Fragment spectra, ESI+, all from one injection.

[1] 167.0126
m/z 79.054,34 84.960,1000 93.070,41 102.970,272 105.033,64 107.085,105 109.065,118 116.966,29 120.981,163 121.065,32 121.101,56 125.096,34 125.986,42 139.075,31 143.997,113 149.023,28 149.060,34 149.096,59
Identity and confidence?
Likely inorganic or metal-containing ion. RT = 2.3 min

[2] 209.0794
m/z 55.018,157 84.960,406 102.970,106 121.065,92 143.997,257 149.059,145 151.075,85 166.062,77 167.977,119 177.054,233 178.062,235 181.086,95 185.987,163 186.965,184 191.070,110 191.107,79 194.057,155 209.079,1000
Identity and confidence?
Neutral losses: CH4O to 177.054, C2H4O2 to 149.059. Small ions: 151.075 C9H11O2+, 121.065 C8H9O+, 55.018 C3H3O+. RT = 2.1 min

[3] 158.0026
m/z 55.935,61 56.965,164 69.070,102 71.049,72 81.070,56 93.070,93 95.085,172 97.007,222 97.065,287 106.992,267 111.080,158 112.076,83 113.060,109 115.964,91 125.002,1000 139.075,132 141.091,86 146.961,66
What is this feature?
Not annotated. RT = 2.2 min

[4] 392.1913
m/z 57.070,106(C4H9+) 71.086,136(C5H11+) 85.028,24 107.049,47(C7H7O+) 135.080,34 149.023,1000(C8H5O3+) 150.027,112 163.075,206(C10H11O2+) 167.034,107(C8H7O4+) 167.070,359(C9H11O3+) 195.101,259(C11H15O3+) 213.112,635(C11H17O4+) 214.115,43 349.183,27 375.179,31 392.194,57(C17H30NO9+ (precursor))
Best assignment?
[M+NH4]+ of C17H26O9; a weak lead is Dihydrosyringin, COc1cc(CCCO)cc(OC)c1OC1OC(CO)C(O)C(O)C1O or something close to it. RT = 2.2 min.
Ranked candidates for C17H26O9 [M+NH4]+: Dihydrosyringin, COc1cc(CCCO)cc(OC)c1OC1OC(CO)C(O)C(O)C1O: 0.34 | other: 0.66

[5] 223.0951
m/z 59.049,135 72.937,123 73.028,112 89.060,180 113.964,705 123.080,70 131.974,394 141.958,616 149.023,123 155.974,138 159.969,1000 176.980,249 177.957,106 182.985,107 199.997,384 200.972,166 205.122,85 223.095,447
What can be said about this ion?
Small ions: 123.080 C8H11O+, 89.060 C4H9O2+, 73.028 C3H5O2+, 59.049 C3H7O+. Possible markers: 89.060 (polyethylene glycol unit). RT = 2.2 min

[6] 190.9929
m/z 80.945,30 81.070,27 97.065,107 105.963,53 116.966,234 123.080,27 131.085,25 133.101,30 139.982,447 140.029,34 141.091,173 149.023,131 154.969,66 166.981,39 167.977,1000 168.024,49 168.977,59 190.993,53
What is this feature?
Likely inorganic or metal-containing ion. RT = 2.2 min

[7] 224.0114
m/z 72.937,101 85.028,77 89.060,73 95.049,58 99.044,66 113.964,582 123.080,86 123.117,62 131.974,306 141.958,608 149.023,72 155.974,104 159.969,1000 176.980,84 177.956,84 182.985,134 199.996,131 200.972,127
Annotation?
Likely iron adduct ion: FeC7H10N3O2+. RT = 2.3 min

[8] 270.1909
m/z 57.070,165(C4H9+) 59.049,876(C3H7O+) 69.070,192(C5H9+) 81.070,285(C6H9+) 83.085,158(C6H11+) 89.060,922(C4H9O2+) 95.085,305(C7H11+) 99.044,232(C5H7O2+) 103.075,1000(C5H11O2+) 109.101,146(C8H13+) 121.101,144(C9H13+) 133.086,440(C6H13O3+) 135.080,153(C9H11O+) 147.102,373(C7H15O3+) 209.115,211 228.232,165 251.126,180 253.164,953(C11H25O6+ (NH3 lost))
Identity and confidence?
Likely 2,5,8,11,14-Pentaoxahexadecan-16-ol, COCCOCCOCCOCCOCCO (C11H24O6, [M+NH4]+). Likely class: Organooxygen compounds. RT = 2.1 min.
Ranked candidates for C11H24O6 [M+NH4]+: 2,5,8,11,14-Pentaoxahexadecan-16-ol, COCCOCCOCCOCCOCCO: 0.86 | other: 0.14

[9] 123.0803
m/z 53.039,35 56.965,56 67.054,283(C5H7+ (C3H4O lost)) 79.018,234(C5H3O+ (C3H8 lost)) 79.054,193(C6H7+ (C2H4O lost)) 80.049,99 81.033,21 81.070,309(C6H9+ (C2H2O lost)) 88.023,162 93.070,67(C7H9+ (CH2O lost)) 95.049,869(C6H7O+ (C2H4 lost)) 95.085,439(C7H11+ (CO lost)) 96.044,202 96.052,39 105.033,46 105.070,45(C8H9+ (H2O lost)) 112.039,82 123.080,1000(C8H11O+ (precursor))
What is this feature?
C8H11O+; most likely C8H10O as [M+H]+. No structure assigned. RT = 2.3 min

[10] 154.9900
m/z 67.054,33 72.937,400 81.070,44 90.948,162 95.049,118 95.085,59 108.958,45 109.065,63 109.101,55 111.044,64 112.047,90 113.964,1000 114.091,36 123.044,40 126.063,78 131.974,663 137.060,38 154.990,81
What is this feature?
Likely inorganic or metal-containing ion. RT = 2.4 min

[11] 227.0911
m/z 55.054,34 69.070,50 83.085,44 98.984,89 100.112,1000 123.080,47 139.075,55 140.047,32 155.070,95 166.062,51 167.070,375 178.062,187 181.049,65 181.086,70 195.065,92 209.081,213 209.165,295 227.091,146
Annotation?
Tentative composition C11H15O5+. Possibly formed in the source. RT = 2.3 min

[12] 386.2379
m/z 87.044,375(C4H7O2+) 89.060,703(C4H9O2+) 95.085,434(C7H11+) 103.039,1000(C4H7O3+) 113.059,201(C6H9O2+) 123.080,250(C8H11O+) 131.070,157(C6H11O3+) 133.086,689(C6H13O3+) 135.117,162(C10H15+) 147.065,170(C6H11O4+) 149.096,331(C10H13O+) 161.132,119(C12H17+) 177.112,220(C8H17O4+) 189.127,243(C13H17O+) 191.091,138(C8H15O5+) 207.138,521(C13H19O2+) 254.150,226 341.180,862(C14H29O9+ (C2H7N lost))
Identity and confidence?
C16H36NO9+; most likely C16H32O9 as [M+NH4]+. No structure assigned. RT = 2.4 min.
Ranked candidates for C16H32O9 [M+NH4]+: CCOC(=O)COCCOCCOCCOCCOCCOCCO: 0.15 | other: 0.85

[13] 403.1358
m/z 85.028,213(C4H5O2+) 87.044,46(C4H7O2+) 89.060,211(C4H9O2+) 101.060,33(C5H9O2+) 109.101,26(C8H13+) 123.117,282(C9H15+) 125.060,24(C7H9O2+) 133.086,149(C6H13O3+) 145.085,32(C7H13O3+) 147.116,29(C11H15+) 182.110,22 189.127,76(C13H17O+) 207.138,212(C13H19O2+) 225.148,42(C13H21O3+) 329.940,23 340.024,24 357.210,86 403.135,1000(C19H24NaO8+ (precursor))
What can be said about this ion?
Tentative composition C19H24NaO8+. This scan alone may not settle the call. RT = 2.2 min

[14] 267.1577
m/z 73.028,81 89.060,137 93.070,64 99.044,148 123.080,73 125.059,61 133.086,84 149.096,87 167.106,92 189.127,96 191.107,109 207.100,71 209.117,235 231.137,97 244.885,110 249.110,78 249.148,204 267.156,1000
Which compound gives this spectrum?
Neutral losses: H2O to 249.148, 2 H2O to 231.137. Small ions: 149.096 C10H13O+, 133.086 C6H13O3+, 125.059 C7H9O2+, 123.080 C8H11O+, 99.044 C5H7O2+, 93.070 C7H9+, 89.060 C4H9O2+, 73.028 C3H5O2+. Possible markers: 133.086 (polyethylene glycol unit), 89.060 (polyethylene glycol unit). RT = 2.4 min

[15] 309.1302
m/z 59.049,17(C3H7O+) 85.028,15(C4H5O2+) 87.044,17(C4H7O2+) 89.060,18(C4H9O2+) 97.028,19(C5H5O2+) 115.039,15(C5H7O3+) 125.059,11(C7H9O2+) 153.054,26(C8H9O3+) 166.122,13 185.081,114(C9H13O4+) 186.085,16 216.979,10 234.989,19 244.886,12 249.109,27(C12H18NaO4+ (C2H4O2 lost)) 267.052,13 291.120,17(C14H20NaO5+ (H2O lost)) 309.130,1000(C14H22NaO6+ (precursor))
What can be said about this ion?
Tentative composition C14H22NaO6+. RT = 2.4 min

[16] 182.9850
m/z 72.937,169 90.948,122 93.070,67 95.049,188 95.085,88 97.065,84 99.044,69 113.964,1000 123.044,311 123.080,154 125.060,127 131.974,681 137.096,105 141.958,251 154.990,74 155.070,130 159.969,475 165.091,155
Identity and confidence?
Likely iron adduct ion: FeC5H7N2O2+. RT = 2.4 min

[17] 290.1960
m/z 109.065,66(C7H9O+) 113.059,57(C6H9O2+) 123.044,529(C7H7O2+) 130.050,71(C5H8NO3+) 139.039,1000(C7H7O3+) 147.044,131(C9H7O2+) 165.054,187 172.133,61(C9H18NO2+) 201.112,882(C10H17O4+ (C4H11NO lost)) 207.064,67 226.923,296 227.127,58(C12H19O4+ (C2H9NO lost)) 230.138,62(C11H20NO4+ (C3H8O lost)) 249.158,275 256.940,203 267.034,65 267.883,205 290.195,530(C14H28NO5+ (precursor))
What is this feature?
Tentative composition C14H28NO5+. This scan alone may not settle the call. RT = 2.1 min

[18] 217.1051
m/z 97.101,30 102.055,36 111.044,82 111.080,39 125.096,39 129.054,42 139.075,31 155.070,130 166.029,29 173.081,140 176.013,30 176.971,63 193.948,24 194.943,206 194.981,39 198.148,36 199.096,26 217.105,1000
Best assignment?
Tentative composition C9H14N4NaO+. This scan alone may not settle the call. RT = 2.3 min

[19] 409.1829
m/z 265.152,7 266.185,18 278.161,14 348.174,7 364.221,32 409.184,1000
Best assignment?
Tentative composition C16H34KO9+. Another ion of the same compound would help confirm this. RT = 2.2 min

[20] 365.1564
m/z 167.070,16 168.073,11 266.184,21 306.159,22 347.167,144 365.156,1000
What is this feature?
Tentative composition C17H26NaO7+. This scan alone may not settle the call. RT = 2.3 min

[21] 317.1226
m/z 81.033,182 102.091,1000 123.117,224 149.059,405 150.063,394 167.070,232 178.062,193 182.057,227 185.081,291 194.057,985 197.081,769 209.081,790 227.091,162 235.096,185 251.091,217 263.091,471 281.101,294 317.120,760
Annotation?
Neutral losses: 2 H2O to 281.101, 3 H2O to 263.091, C5H8O4 to 185.081. Small ions: 167.070 C9H11O3+, 123.117 C9H15+, 102.091 C5H12NO+, 81.033 C5H5O+. RT = 2.3 min

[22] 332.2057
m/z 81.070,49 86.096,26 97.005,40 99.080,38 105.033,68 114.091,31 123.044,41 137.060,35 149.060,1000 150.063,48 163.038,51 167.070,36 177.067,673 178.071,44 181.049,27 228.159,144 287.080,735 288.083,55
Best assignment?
Tentative composition C16H30NO6+. This scan alone may not settle the call. Much of the strong signal is not assigned to this ion. RT = 2.4 min

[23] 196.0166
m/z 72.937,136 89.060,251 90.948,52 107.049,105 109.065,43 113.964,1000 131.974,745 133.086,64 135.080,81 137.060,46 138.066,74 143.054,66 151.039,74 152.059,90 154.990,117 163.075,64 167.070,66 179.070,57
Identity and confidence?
Likely iron adduct ion: FeC6H10N3O+. RT = 2.4 min

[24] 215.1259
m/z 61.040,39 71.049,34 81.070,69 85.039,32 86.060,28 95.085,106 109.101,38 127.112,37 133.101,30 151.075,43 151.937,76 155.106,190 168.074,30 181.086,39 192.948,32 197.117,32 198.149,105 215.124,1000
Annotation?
Small ions: 155.106 C9H15O2+, 127.112 C8H15O+, 109.101 C8H13+, 95.085 C7H11+, 81.070 C6H9+, 71.049 C4H7O+. RT = 2.1 min

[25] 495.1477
m/z 87.044,18(C4H7O2+) 89.060,22(C4H9O2+) 97.028,15(C5H5O2+) 115.039,26(C5H7O3+) 125.000,20 133.049,23(C5H9O4+) 142.938,14 153.055,33(C8H9O3+) 167.070,21(C9H11O3+) 185.081,221(C9H13O4+) 197.080,14(C10H13O4+) 209.080,38(C11H13O4+) 227.091,23(C11H15O5+) 239.087,15 375.198,249 376.202,28 415.191,24 495.148,1000(C23H27O12+ (precursor))
What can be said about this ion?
Tentative composition C23H27O12+. Another ion of the same compound would help confirm this. RT = 2.4 min

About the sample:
Source given for the study: built environment
Instrument: Q Exactive
Method: C18 positive ESI Q Exactive Plus
Extract: 50% ethanol
Setting: research building
Material: cloth surface swab
Surface location: elevatorFloor
Dataset: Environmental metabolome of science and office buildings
